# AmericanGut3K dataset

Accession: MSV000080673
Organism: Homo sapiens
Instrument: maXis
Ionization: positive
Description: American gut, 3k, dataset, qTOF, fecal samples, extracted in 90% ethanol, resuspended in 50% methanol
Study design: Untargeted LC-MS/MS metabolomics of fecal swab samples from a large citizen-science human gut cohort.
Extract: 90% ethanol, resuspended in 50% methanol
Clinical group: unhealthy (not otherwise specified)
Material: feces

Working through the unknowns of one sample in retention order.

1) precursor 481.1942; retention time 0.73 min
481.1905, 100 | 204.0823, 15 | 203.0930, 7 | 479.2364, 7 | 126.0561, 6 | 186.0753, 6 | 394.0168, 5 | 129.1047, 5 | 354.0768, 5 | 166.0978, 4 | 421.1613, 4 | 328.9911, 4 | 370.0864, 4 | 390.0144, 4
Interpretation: Fragments with one fitting formula: 166.0978 C8H12N3O+, 126.0561 C6H8NO2+. No formula scored well. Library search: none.

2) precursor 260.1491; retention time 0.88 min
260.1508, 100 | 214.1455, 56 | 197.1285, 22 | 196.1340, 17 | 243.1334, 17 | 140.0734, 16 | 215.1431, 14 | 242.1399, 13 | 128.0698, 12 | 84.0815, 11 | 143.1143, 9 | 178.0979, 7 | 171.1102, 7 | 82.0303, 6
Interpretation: Likely formula C12H21NO5 ([M+H]+, ion C12H22NO5+).

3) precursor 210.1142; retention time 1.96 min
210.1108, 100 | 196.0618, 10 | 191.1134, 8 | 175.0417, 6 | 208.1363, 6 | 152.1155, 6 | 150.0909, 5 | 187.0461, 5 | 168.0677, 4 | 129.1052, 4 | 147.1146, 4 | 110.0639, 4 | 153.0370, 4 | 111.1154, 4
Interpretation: Mass differences fit C3H6 to 168.0677. No formula scored well. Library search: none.
